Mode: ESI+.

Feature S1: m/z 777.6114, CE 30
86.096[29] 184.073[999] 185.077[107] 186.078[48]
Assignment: Tentatively the lipid PC 34:1 (C42H82NO8P, [M+NH4]+). Another ion of the same compound would help confirm this. Estimated probability 0.53. The spectrum may be mixed. It comes off at 14.2 min.
Peak formulas, by exact mass: m/z 184.073 C5H15NO4P+

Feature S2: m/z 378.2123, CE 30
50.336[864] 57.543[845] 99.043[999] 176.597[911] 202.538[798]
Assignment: Best ion formula, uncertain: C17H32NO8+. A better scan would help confirm this. Much of the strong signal is not assigned to this ion. It comes off at 14.2 min.

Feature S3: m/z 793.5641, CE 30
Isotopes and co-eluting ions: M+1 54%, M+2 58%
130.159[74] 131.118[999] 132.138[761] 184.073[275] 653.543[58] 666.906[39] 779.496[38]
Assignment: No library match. Formula: undetermined. Small ions: 132.138 C7H18NO+, 131.118 C6H15N2O+, 130.159 C8H20N+. It comes off at 14.2 min.

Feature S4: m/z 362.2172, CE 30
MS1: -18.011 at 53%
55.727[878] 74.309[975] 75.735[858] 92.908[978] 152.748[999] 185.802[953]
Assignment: Best ion formula, uncertain: C17H32NO7+. A better scan would help confirm this. Much of the strong signal is not assigned to this ion. It comes off at 14.2 min.

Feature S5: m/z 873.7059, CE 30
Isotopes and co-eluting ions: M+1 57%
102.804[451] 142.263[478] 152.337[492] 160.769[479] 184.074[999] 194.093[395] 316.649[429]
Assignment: Best ion formula, uncertain: C49H98N2O8P+. A better scan would help confirm this. Much of the strong signal is not assigned to this ion. It comes off at 14.2 min.

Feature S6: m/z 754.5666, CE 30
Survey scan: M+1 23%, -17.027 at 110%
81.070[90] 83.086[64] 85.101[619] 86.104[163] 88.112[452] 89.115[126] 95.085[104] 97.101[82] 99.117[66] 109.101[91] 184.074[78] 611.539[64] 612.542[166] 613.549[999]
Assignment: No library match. Formula: undetermined. Small ions: 109.101 C8H13+, 99.117 C7H15+, 97.101 C7H13+, 95.085 C7H11+, 88.112 C5H14N+, 85.101 C6H13+, 83.086 C6H11+, 81.070 C6H9+. It comes off at 14.2 min.

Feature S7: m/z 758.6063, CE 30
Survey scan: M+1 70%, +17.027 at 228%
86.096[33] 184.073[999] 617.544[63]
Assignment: Best ion formula, uncertain: C43H85NO7P+. Class: Glycerophospholipids. Estimated probability 0.85. It comes off at 14.2 min.
Peak formulas, by exact mass: m/z 184.073 C5H15NO4P+

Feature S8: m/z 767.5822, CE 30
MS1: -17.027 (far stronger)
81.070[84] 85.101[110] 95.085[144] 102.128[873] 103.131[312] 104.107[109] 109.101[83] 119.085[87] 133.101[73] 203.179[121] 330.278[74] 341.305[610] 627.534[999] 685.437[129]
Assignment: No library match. Formula: undetermined. Small ions: 133.101 C10H13+, 119.085 C9H11+, 109.101 C8H13+, 104.107 C5H14NO+, 102.128 C6H16N+, 95.085 C7H11+, 85.101 C6H13+, 81.070 C6H9+. It comes off at 14.2 min.

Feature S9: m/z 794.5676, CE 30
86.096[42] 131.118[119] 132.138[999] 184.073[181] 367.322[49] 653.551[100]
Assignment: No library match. Formula: undetermined. Small ions: 132.138 C7H18NO+, 131.118 C6H15N2O+. The spectrum may be mixed. It comes off at 14.2 min.

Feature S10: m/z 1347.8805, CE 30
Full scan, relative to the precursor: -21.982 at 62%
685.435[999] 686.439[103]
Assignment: Best ion formula, uncertain: C84H126NaO8P2+. Another ion of the same compound would help confirm this. Much of the strong signal is not assigned to this ion. It comes off at 14.2 min.

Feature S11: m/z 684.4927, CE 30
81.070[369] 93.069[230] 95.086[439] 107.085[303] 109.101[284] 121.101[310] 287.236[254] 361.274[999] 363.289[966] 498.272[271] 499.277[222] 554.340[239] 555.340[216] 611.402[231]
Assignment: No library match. Ranked ion formulas (unconfirmed): C36H72NNaO7P+, score 0.33. Small ions: 121.101 C9H13+, 109.101 C8H13+, 107.085 C8H11+, 95.086 C7H11+, 93.069 C7H9+, 81.070 C6H9+. The spectrum may be mixed. It comes off at 14.2 min.

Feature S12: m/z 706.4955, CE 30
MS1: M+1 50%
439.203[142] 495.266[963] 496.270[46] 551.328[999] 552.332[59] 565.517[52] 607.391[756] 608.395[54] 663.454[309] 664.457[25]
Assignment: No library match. Ranked ion formulas (unconfirmed): C44H69NO4P+, score 0.46. It comes off at 14.2 min.

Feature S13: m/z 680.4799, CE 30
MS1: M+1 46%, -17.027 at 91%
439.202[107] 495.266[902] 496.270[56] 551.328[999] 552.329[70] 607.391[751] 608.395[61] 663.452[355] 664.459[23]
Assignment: [M+NH4]+ of C42H63O4P, probably Tris(2,4-di-tert-butylphenyl)phosphate, CC(C)(C)c1ccc(OP(=O)(Oc2ccc(C(C)(C)C)cc2C(C)(C)C)Oc2ccc(C(C)(C)C)cc2C(C)(C)C)c(C(C)(C)C)c1. Class: Organic phosphoric acids and derivatives. Estimated probability 0.70. It comes off at 14.2 min.
Chance of each structure for C42H63O4P [M+NH4]+: Tris(2,4-di-tert-butylphenyl)phosphate, CC(C)(C)c1ccc(OP(=O)(Oc2ccc(C(C)(C)C)cc2C(C)(C)C)Oc2ccc(C(C)(C)C)cc2C(C)(C)C)c(C(C)(C)C)c1 70%; tris(3,5-ditert-butylphenyl) phosphate, CC(C)(C)c1cc(OP(=O)(Oc2cc(C(C)(C)C)cc(C(C)(C)C)c2)Oc2cc(C(C)(C)C)cc(C(C)(C)C)c2)cc(C(C)(C)C)c1 4%; something else 26%
Peak formulas, by exact mass: m/z 439.202 C26H32O4P+; m/z 495.266 C30H40O4P+; m/z 551.328 C34H48O4P+; m/z 607.391 C38H56O4P+ (C4H11N lost); m/z 663.452 C42H64O4P+ (NH3 lost)

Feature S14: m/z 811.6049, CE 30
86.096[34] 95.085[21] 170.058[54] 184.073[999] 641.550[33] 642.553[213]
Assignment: Ion formula C46H85NO8P+; adduct and structure open. Class: Glycerophospholipids. The selected precursor is its M+1 isotope peak. Estimated probability 0.95. It comes off at 14.2 min.

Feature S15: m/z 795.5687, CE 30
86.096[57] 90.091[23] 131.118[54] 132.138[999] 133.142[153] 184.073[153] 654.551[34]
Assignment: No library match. Formula: undetermined. Small ions: 132.138 C7H18NO+, 131.118 C6H15N2O+, 86.096 C5H12N+. It comes off at 14.2 min.

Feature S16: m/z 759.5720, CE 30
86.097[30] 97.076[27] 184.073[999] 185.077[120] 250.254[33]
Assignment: Likely the lipid PC 34:2 (C42H80NO8P, [M+H]+). The selected precursor is its M+1 isotope peak. Estimated probability 0.88. The spectrum may be mixed. It comes off at 14.2 min.

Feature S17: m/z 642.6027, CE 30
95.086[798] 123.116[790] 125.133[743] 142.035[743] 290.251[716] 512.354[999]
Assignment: Best ion formula, uncertain: C39H80NO5+. Much of the strong signal is not assigned to this ion. It comes off at 14.2 min.

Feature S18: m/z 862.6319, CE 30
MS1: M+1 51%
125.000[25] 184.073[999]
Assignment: Likely formula C50H88NO8P ([M+H]+, ion C50H89NO8P+). Class: Glycerophospholipids. Estimated probability 0.82. It comes off at 14.2 min.
Peak formulas, by exact mass: m/z 184.073 C5H15NO4P+

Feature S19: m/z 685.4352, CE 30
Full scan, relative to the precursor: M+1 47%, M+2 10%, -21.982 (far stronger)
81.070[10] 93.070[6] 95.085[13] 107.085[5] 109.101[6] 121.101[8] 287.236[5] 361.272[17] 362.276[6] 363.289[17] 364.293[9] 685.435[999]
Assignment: Ion formula C42H63NaO4P+; adduct and structure open. Another ion of the same compound would help confirm this. Estimated probability 0.97. It comes off at 14.2 min.
Peak formulas, by exact mass: m/z 81.070 C6H9+; m/z 93.070 C7H9+; m/z 95.085 C7H11+; m/z 107.085 C8H11+; m/z 109.101 C8H13+; m/z 121.101 C9H13+; m/z 287.236 C20H31O+; m/z 685.435 C42H63NaO4P+ precursor

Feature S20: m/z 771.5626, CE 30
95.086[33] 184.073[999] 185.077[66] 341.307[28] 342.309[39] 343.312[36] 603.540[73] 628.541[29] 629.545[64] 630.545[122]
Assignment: Best ion formula, uncertain: C42H80N2O8P+. Estimated probability 0.79. The spectrum may be mixed. It comes off at 14.2 min.
Peak formulas, by exact mass: m/z 184.073 C5H15NO4P+; m/z 630.545 C40H72NO4+

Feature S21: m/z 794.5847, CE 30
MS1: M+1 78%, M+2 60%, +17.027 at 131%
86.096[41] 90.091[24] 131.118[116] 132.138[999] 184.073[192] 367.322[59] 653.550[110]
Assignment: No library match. Formula: undetermined. Small ions: 132.138 C7H18NO+, 131.118 C6H15N2O+. It comes off at 14.2 min.

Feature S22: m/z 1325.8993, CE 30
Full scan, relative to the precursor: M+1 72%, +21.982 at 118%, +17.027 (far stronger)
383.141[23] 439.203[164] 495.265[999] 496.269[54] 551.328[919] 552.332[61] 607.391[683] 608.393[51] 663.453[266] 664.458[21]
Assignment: Best ion formula, uncertain: C84H127O8P2+. Another ion of the same compound would help confirm this. Much of the strong signal is not assigned to this ion. It comes off at 14.2 min.

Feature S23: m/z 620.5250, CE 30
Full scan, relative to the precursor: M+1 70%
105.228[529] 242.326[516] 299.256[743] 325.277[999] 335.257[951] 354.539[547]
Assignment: Ion formula C38H70NO5+; adduct and structure open. It comes off at 14.2 min.

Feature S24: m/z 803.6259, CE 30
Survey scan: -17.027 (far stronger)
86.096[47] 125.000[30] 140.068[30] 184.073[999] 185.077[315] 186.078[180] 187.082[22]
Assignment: Tentatively the lipid PC 36:2 (C44H84NO8P, [M+NH4]+). Another ion of the same compound would help confirm this. Estimated probability 0.51. It comes off at 14.2 min.
Peak formulas, by exact mass: m/z 86.096 C5H12N+; m/z 184.073 C5H15NO4P+

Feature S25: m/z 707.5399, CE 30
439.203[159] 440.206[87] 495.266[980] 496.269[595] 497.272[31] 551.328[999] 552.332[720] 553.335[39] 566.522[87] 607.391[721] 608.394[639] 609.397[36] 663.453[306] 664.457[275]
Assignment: Best ion formula, uncertain: C38H77NO8P+. The selected precursor is its M+1 isotope peak. The spectrum may be mixed. It comes off at 14.2 min.

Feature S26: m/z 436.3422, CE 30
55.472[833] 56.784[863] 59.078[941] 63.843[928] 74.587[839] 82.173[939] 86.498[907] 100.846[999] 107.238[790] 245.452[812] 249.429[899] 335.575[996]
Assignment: Ion formula C26H46NO4+; adduct and structure open. A better scan would help confirm this. Much of the strong signal is not assigned to this ion. The spectrum may be mixed. It comes off at 14.2 min.

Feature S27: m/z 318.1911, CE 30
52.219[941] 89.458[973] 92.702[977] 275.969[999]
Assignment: Best ion formula, uncertain: C15H28NO6+. A better scan would help confirm this. Much of the strong signal is not assigned to this ion. It comes off at 14.2 min.

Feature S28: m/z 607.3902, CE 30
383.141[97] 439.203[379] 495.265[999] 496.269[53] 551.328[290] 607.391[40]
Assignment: Likely formula C38H55O4P ([M+H]+, ion C38H56O4P+). Class: Organic phosphoric acids and derivatives. Estimated probability 0.88. The spectrum may be mixed. It comes off at 14.2 min.
Chance of each structure for C38H55O4P [M+H]+: CC(C)(C)c1ccc(OP(=O)(Oc2ccc(C(C)(C)C)cc2C(C)(C)C)Oc2ccc(C(C)(C)C)cc2C(C)(C)C)cc1 (in silico) 16%; (2-tert-butylphenyl) bis(2,4-ditert-butylphenyl) phosphate, CC(C)(C)c1ccc(OP(=O)(Oc2ccccc2C(C)(C)C)Oc2ccc(C(C)(C)C)cc2C(C)(C)C)c(C(C)(C)C)c1 4%; something else 80%
Peak formulas, by exact mass: m/z 383.141 C22H24O4P+; m/z 439.203 C26H32O4P+; m/z 495.265 C30H40O4P+; m/z 551.328 C34H48O4P+ (C4H8 lost); m/z 607.391 C38H56O4P+ precursor

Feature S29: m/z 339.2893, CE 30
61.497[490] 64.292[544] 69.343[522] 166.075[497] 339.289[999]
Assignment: Ion formula C21H39O3+; adduct and structure open. A better scan would help confirm this. Much of the strong signal is not assigned to this ion. It comes off at 14.2 min.

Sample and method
Source: Caenorhabditis elegans
Mass spectrometer: Thermo Orbitrap ID-X Tribrid
Sample metadata: method: positive mode lipidomics, C18; genotype: wild type; material: whole worms (day 1 adults); medium: NGM plates with OP50, 51 mM NaCl; time: day 1 adult; chromatography: Reversed phase; Thermo Accucore Vanquish C18+ UHPLC (100 x 2.1mm, 1.5um)
Dataset: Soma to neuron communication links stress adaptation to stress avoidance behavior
